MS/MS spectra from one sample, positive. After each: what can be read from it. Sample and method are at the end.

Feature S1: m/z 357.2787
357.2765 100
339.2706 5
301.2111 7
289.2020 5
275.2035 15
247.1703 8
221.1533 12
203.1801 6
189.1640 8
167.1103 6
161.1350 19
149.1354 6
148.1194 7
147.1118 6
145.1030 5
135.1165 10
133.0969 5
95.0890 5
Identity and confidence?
The ion is C24H37O2+. RT = 6.6 min

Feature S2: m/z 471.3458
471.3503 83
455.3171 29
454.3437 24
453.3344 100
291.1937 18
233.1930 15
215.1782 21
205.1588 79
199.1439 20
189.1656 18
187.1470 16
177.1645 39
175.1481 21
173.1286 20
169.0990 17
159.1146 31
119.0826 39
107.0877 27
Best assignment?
Precursor loses H2O to 453.3344. Low-mass fragments fit 173.1286 C8H17N2O2+. RT = 6.3 min

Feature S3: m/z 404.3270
404.3250 100 precursor
402.3137 4
374.1385 3
368.3084 3
367.2961 8
360.3420 6
359.3214 3
358.3220 23 C23H40N3+
339.6605 3
332.3124 4
331.3103 38 C22H39N2+
306.2222 4
257.0329 3
177.1295 3
171.1316 3
148.1232 3
136.0853 3
135.0909 5 C8H11N2+
Which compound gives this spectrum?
Tentative composition C24H42N3O2+. RT = 6.4 min

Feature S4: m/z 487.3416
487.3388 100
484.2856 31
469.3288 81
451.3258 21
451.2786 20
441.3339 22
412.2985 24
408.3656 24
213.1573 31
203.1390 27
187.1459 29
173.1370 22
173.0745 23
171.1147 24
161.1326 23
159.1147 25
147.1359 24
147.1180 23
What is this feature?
The ion is C30H47O5+. RT = 6.4 min

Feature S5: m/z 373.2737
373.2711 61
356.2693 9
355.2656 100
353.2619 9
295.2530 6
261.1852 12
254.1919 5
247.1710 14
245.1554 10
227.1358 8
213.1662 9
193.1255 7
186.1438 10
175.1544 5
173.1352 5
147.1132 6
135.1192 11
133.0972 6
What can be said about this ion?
The ion is C24H37O3+. RT = 6.4 min

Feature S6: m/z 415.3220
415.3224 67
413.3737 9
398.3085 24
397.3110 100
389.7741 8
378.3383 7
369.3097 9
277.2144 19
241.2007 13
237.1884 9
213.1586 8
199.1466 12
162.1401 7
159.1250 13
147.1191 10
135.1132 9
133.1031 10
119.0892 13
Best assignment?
The ion is C27H43O3+. This scan alone may not settle the call. RT = 6.3 min

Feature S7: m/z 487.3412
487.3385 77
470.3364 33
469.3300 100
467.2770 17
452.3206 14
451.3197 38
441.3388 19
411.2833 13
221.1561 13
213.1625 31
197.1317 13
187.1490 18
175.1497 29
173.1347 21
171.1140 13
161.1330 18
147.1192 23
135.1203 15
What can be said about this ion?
The ion is C30H47O5+. RT = 6.4 min

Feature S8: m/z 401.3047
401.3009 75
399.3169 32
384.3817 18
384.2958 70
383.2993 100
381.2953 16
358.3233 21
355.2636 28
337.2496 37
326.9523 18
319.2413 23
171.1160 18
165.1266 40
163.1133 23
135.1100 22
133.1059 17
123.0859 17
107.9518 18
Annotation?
Precursor loses C2H6O to 355.2636. Low-mass fragments fit 171.1160 C13H15+. RT = 6.5 min

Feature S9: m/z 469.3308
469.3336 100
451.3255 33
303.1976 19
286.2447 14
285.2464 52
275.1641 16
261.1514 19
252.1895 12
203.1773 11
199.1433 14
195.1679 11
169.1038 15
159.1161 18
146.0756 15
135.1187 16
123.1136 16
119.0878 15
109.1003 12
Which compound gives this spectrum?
Low-mass fragments fit 159.1161 C12H15+. RT = 6.5 min

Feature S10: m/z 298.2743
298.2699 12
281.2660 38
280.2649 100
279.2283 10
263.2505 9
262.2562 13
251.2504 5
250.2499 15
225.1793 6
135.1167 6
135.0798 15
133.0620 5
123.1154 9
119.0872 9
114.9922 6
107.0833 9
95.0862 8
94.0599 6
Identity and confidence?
Tentative composition C18H36NO2+. RT = 6.4 min

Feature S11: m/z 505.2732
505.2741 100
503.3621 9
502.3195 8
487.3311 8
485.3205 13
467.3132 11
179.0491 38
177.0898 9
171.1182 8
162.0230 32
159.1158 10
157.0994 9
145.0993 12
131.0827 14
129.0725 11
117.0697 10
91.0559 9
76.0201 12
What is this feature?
Tentative composition C27H41N2O5S+. RT = 6.5 min

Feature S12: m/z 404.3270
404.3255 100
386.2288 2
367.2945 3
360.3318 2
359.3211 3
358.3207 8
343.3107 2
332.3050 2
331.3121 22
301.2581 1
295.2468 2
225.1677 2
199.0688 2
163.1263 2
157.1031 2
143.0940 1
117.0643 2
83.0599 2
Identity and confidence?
Tentative composition C24H42N3O2+. RT = 6.4 min

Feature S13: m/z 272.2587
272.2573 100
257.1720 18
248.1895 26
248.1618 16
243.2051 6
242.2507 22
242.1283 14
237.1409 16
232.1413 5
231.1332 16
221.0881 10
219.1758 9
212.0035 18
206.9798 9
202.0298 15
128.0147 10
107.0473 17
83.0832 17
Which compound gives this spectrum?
Tentative composition C16H34NO2+. Much of the strong signal is not assigned to this ion. RT = 6.5 min

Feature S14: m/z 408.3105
392.2870 28
391.2824 97 C24H39O4+
374.2791 19
373.2717 100
370.2997 10
356.2656 11
355.2641 89 C24H35O2+
337.2468 20
310.2628 26
309.2576 56 C23H33+
227.1407 14
215.1766 10
213.1666 15
201.1627 16 C15H21+
159.1182 10
157.1006 12 C12H13+
149.1332 13 C11H17+
145.1024 24
Best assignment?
Tentative composition C24H42NO4+. This ion alone may not settle the call. RT = 6.2 min

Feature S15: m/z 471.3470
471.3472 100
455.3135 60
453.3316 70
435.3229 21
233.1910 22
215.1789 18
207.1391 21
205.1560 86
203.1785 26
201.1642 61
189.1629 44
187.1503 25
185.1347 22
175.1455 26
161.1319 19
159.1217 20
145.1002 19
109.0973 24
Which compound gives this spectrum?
The ion is C30H47O4+. RT = 6.3 min

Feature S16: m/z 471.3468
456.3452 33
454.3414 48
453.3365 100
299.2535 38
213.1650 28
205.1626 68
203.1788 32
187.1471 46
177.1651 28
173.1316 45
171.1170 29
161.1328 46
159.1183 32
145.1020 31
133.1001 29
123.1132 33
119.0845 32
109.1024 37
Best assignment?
Precursor loses H2O to 453.3365. Low-mass fragments fit 171.1170 C13H15+, 161.1328 C12H17+. RT = 6.3 min

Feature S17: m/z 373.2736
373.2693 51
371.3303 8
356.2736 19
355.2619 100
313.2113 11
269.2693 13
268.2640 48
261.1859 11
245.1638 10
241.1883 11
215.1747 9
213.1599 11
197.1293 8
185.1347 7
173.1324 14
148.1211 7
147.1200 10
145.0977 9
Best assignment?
Precursor loses H2O to 355.2619. Low-mass fragments fit 173.1324 C13H17+. RT = 6.5 min

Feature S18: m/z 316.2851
316.2838 100 precursor
298.2739 11 C18H36NO2+
280.2635 8 C18H34NO+
262.2528 4 C18H32N+
234.8109 2
201.1661 3
163.1483 2 C12H19+
163.1089 2
140.0877 2
135.1166 3 C10H15+
122.1009 2
121.1006 5 C9H13+
107.0898 2
96.0802 3 C6H10N+
95.0872 3
89.0612 2
83.0863 1 C6H11+
81.0698 3 C6H9+
Annotation?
Tentative composition C18H38NO3+. RT = 6.3 min

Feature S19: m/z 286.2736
286.2715 9 precursor
270.2821 4
269.2632 13
268.2635 100 C17H34NO+
257.2406 2
250.2532 2
238.2530 14 C16H32N+
208.1320 2
148.1110 3
144.9414 3
137.1291 2
135.1161 2
135.0921 2
122.1050 2
106.0845 4
97.1034 2
83.0494 3
79.0559 5
Best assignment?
C17H36NO2+; most likely C17H35NO2 as [M+H]+. No structure assigned. This scan alone may not settle the call. RT = 6.5 min

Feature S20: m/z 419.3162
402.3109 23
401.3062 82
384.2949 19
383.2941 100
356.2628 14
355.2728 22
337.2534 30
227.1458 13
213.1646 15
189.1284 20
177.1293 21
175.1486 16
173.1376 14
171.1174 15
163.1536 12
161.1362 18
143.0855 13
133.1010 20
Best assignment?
The ion is C26H43O4+. RT = 6.5 min

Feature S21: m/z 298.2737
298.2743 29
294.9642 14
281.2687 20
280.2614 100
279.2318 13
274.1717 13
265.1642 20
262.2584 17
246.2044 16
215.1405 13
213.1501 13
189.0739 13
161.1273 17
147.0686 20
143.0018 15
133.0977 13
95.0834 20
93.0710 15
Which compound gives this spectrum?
C18H36NO2+; most likely C18H35NO2 as [M+H]+. No structure assigned. RT = 6.5 min

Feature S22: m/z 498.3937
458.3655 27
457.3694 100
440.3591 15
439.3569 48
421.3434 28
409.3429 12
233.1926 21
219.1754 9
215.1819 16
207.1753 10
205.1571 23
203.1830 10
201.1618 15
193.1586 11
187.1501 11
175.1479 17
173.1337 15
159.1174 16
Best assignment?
Tentative composition C32H52NO3+. This ion alone may not settle the call. RT = 6.4 min

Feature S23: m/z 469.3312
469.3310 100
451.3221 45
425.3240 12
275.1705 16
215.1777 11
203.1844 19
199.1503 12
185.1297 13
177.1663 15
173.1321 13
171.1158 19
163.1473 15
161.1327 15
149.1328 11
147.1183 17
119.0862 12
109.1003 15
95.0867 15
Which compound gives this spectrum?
The ion is C30H45O4+. RT = 6.5 min

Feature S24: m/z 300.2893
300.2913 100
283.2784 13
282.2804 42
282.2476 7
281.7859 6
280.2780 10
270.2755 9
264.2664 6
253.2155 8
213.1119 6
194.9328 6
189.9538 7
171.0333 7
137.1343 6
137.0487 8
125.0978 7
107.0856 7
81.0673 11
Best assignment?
No annotation. RT = 6.6 min

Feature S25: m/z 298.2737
298.2712 25 precursor
282.2773 10
281.2693 12
280.3133 7
280.2623 100 C18H34NO+
263.2508 16
251.2535 7
250.2520 7 C17H32N+
247.1480 7
238.1635 7
228.0332 8
222.9526 7
188.0803 8
146.1091 6
131.0859 7 C10H11+
120.0742 10
95.0870 7
81.0692 7 C6H9+
Annotation?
C18H36NO2+; most likely C18H35NO2 as [M+H]+. No structure assigned. RT = 6.6 min

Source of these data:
Sample origin: Mus musculus
MS platform: Bruker impact HD (Q-TOF)
Preparation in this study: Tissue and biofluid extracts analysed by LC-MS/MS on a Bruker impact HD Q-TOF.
Time: embryonic day 17.5
Study: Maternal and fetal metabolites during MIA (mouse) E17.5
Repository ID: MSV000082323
